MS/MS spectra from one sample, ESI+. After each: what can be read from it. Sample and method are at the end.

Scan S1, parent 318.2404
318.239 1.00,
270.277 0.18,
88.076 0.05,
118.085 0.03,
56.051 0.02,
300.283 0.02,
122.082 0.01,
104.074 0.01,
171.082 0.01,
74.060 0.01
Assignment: Composition C18H33NNaO2+; not identified further. Another ion of the same compound would help confirm this. Retention 6.8 min.

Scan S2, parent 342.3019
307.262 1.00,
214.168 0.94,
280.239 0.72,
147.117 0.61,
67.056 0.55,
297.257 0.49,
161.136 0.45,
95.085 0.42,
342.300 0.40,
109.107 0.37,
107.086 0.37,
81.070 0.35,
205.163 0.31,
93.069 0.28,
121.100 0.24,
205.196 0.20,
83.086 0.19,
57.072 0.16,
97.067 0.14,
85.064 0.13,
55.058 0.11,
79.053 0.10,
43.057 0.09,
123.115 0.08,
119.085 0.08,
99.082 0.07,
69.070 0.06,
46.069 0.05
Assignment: Tentative composition C20H40NO3+. (p = 0.60). Retention 6.8 min.
Peak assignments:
m/z 67.056 C5H7+
m/z 69.070 C5H9+
m/z 79.053 C6H7+
m/z 81.070 C6H9+
m/z 83.086 C6H11+
m/z 85.064 C5H9O+
m/z 93.069 C7H9+
m/z 95.085 C7H11+
m/z 99.082 C6H11O+
m/z 107.086 C8H11+
m/z 119.085 C9H11+
m/z 121.100 C9H13+
m/z 123.115 C9H15+
m/z 147.117 C11H15+
m/z 307.262 C20H35O2+ (H2O + NH3 lost)
m/z 342.300 C20H40NO3+ precursor

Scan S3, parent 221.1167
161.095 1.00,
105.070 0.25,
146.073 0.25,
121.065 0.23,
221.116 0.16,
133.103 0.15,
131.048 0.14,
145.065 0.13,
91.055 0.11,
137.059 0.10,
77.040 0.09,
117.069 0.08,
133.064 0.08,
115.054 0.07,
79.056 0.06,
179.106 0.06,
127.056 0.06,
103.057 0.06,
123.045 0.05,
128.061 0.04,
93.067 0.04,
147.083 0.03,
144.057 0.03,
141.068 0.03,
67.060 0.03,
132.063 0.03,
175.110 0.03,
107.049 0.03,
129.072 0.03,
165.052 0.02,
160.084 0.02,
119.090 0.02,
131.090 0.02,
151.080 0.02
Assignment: Ion C13H17O3+, likely [M+H]+ of C13H16O3; structure open. (p = 0.73). Retention 6.8 min.
Peak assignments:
m/z 79.056 C6H7+
m/z 91.055 C7H7+
m/z 105.070 C8H9+
m/z 115.054 C9H7+
m/z 117.069 C9H9+
m/z 121.065 C8H9O+
m/z 123.045 C7H7O2+ (C6H10O lost)
m/z 127.056 C10H7+ (C3H10O3 lost)
m/z 131.048 C9H7O+ (C4H10O2 lost)
m/z 133.064 C9H9O+ (C4H8O2 lost)
m/z 137.059 C8H9O2+ (C5H8O lost)
m/z 145.065 C10H9O+ (C3H8O2 lost)
m/z 161.095 C11H13O+ (C2H4O2 lost)
m/z 179.106 C11H15O2+ (C2H2O lost)
m/z 221.116 C13H17O3+ precursor

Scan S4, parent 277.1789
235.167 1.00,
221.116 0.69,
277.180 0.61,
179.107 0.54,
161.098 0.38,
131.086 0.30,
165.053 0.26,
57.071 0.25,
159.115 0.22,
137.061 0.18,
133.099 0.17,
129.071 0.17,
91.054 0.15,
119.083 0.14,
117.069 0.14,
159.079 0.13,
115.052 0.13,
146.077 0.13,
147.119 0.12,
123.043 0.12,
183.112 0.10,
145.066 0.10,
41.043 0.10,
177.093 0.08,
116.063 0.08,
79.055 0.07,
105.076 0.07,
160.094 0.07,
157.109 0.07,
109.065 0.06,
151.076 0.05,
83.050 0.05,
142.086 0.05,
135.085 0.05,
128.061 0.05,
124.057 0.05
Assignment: Composition C17H25O3+; not identified further. This scan alone may not settle the call. (p = 0.96). Retention 6.8 min.
Peak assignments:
m/z 57.071 C4H9+
m/z 79.055 C6H7+
m/z 83.050 C5H7O+
m/z 91.054 C7H7+
m/z 109.065 C7H9O+
m/z 115.052 C9H7+
m/z 117.069 C9H9+
m/z 123.043 C7H7O2+
m/z 129.071 C10H9+
m/z 131.086 C10H11+
m/z 137.061 C8H9O2+
m/z 145.066 C10H9O+
m/z 151.076 C9H11O2+
m/z 159.079 C11H11O+
m/z 159.115 C12H15+
m/z 165.053 C9H9O3+
m/z 179.107 C11H15O2+ (C6H10O lost)
m/z 221.116 C13H17O3+ (C4H8 lost)
m/z 235.167 C15H23O2+ (C2H2O lost)
m/z 277.180 C17H25O3+ precursor

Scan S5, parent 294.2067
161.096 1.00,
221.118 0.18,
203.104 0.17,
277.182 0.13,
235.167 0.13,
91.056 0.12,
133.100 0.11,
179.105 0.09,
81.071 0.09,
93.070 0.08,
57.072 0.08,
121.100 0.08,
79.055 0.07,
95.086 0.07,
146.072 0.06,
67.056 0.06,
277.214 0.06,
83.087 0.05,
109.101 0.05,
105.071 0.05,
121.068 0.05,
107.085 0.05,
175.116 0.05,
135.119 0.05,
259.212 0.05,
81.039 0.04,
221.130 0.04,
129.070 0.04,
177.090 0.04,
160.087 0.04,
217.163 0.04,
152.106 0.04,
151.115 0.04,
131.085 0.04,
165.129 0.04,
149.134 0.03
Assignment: Ion C17H28NO3+, likely [M+NH4]+ of C17H24O3; structure open. (p = 0.84). Retention 6.8 min.
Peak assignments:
m/z 79.055 C6H7+
m/z 81.071 C6H9+
m/z 83.087 C6H11+
m/z 93.070 C7H9+
m/z 95.086 C7H11+
m/z 105.071 C8H9+
m/z 107.085 C8H11+
m/z 109.101 C8H13+
m/z 121.100 C9H13+
m/z 129.070 C10H9+
m/z 133.100 C10H13+
m/z 161.096 C11H13O+
m/z 177.090 C11H13O2+
m/z 179.105 C11H15O2+
m/z 221.118 C13H17O3+ (C4H11N lost)
m/z 235.167 C15H23O2+ (C2H5NO lost)
m/z 277.182 C17H25O3+ (NH3 lost)

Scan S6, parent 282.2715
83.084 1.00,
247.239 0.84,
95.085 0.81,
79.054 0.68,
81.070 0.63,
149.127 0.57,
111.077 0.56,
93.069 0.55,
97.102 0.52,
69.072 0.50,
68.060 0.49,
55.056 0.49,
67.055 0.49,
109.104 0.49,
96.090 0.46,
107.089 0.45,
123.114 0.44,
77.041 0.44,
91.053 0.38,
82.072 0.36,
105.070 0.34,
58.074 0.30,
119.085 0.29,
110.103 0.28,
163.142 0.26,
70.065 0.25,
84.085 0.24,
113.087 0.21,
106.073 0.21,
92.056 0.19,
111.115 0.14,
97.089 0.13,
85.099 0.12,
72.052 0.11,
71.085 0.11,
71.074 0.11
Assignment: Tentative composition C18H34NO+. What was isolated is the M+2 isotope of that ion. Retention 6.8 min.

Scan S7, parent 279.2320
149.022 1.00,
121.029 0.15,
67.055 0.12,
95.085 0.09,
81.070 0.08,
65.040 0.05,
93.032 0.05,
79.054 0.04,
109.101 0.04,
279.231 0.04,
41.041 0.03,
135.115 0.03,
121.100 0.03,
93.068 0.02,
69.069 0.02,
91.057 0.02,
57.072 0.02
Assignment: Composition C18H31O2+; not identified further. Some main peaks are unassigned, so the spectrum may be mixed. Retention 6.8 min.

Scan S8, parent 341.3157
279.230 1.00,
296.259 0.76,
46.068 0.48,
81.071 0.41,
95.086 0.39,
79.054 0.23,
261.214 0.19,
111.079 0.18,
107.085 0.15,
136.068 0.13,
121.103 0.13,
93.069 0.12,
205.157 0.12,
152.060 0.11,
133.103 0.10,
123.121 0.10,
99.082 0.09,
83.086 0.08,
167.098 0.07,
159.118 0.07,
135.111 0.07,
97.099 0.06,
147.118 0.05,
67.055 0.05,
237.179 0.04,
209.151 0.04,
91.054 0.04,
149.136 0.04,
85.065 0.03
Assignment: Tentative composition C20H41N2O2+. (p = 0.58). Retention 6.8 min.
Peak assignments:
m/z 67.055 C5H7+
m/z 79.054 C6H7+
m/z 81.071 C6H9+
m/z 83.086 C6H11+
m/z 91.054 C7H7+
m/z 93.069 C7H9+
m/z 95.086 C7H11+
m/z 107.085 C8H11+
m/z 111.079 C7H11O+
m/z 121.103 C9H13+
m/z 135.111 C5H15N2O2+
m/z 147.118 C11H15+
m/z 159.118 C12H15+
m/z 296.259 C18H34NO2+ (C2H7N lost)
Chance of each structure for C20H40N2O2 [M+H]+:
CC(C)CCC(CC(=O)NCCCN(C)C)C1CCOC(C)(C)C1: 0.38
something else: 0.62

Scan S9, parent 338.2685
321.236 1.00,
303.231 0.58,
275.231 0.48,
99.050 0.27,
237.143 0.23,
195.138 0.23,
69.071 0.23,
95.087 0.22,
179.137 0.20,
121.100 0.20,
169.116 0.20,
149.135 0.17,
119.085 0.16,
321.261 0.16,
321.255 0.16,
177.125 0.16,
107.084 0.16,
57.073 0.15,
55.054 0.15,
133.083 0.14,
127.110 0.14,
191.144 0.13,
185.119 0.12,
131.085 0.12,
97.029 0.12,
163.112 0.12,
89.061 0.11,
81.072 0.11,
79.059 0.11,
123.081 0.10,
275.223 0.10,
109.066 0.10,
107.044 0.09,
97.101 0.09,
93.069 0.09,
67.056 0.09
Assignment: Composition C20H36NO3+; not identified further. Some main peaks are unassigned, so the spectrum may be mixed. Retention 6.8 min.

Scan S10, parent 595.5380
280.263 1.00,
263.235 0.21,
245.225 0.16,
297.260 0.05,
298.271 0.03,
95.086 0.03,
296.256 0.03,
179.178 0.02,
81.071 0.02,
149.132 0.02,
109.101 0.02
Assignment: Tentative composition C36H71N2O4+. (p = 0.65). Retention 6.8 min.
Peak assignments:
m/z 245.225 C18H29+
m/z 280.263 C18H34NO+
m/z 297.260 C22H33+

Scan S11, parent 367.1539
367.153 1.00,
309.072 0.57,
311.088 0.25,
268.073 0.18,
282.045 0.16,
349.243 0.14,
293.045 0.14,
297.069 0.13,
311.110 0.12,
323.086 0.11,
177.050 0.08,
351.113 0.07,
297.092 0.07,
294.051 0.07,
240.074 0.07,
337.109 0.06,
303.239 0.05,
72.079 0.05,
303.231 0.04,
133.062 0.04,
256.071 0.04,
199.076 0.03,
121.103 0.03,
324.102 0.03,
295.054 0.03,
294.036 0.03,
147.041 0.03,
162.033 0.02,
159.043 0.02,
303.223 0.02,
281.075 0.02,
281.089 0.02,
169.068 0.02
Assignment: Composition C22H23O5+; not identified further. This scan alone may not settle the call. Retention 6.9 min.

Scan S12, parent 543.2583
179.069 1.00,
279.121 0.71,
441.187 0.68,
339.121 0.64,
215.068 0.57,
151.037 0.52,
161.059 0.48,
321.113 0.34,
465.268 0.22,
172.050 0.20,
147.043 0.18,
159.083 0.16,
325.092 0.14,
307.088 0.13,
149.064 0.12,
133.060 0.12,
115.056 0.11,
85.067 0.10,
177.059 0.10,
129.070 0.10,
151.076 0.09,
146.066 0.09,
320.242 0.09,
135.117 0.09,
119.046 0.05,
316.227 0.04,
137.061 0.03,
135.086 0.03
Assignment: Tentative composition C30H39O9+. (p = 0.60). Retention 6.9 min.
Peak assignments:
m/z 129.070 C10H9+
m/z 135.117 C10H15+
m/z 147.043 C9H7O2+
m/z 151.037 C8H7O3+
m/z 151.076 C9H11O2+
m/z 161.059 C10H9O2+
m/z 179.069 C10H11O3+
m/z 215.068 C13H11O3+
m/z 279.121 C15H19O5+
m/z 321.113 C20H17O4+
m/z 325.092 C15H17O8+
m/z 339.121 C20H19O5+
m/z 441.187 C25H29O7+
m/z 465.268 C29H37O5+ (CH2O4 lost)

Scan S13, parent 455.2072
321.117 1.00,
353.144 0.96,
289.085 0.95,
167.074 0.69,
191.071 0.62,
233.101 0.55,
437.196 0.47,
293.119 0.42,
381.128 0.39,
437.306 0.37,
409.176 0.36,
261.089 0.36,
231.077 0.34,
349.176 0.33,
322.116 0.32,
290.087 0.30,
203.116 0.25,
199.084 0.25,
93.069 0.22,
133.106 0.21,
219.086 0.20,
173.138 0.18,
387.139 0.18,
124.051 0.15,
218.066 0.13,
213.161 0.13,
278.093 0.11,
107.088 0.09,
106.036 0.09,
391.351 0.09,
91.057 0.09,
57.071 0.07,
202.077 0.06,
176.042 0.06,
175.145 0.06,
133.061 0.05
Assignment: Tentative composition C26H31O7+. This scan alone may not settle the call. Some main peaks are unassigned, so the spectrum may be mixed. Retention 6.9 min.

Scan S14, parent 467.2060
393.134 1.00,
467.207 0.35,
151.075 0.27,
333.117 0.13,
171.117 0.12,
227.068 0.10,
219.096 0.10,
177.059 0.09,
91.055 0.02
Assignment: Tentative formulas, best first: C19H35N2O9S+ (score 0.08, explains 100%). Retention 6.9 min.

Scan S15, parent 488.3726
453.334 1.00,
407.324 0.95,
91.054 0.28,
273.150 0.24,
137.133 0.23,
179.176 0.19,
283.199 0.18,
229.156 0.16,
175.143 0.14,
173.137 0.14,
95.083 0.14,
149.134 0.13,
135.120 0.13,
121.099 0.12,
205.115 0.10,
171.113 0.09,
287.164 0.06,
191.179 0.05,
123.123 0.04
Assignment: Tentative composition C30H50NO4+. Retention 7.0 min.

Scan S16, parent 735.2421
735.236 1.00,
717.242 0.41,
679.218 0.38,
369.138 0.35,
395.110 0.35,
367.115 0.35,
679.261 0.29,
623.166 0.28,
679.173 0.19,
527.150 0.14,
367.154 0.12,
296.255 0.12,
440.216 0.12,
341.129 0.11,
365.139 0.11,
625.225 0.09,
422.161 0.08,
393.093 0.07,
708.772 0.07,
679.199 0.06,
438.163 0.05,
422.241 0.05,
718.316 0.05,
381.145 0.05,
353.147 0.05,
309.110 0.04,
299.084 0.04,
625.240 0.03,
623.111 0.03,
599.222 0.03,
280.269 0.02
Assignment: Mass differences fit C4H8 to 679.173. Tentative formulas, best first: C35H43O17+ (score 0.13, explains 87%). Retention 7.0 min.

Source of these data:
Source given for the study: unidentified soil organisms
Instrument: TripleTOF 5600
Sample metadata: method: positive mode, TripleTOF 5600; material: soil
Data set: Nitrogen deposition soil samples
MassIVE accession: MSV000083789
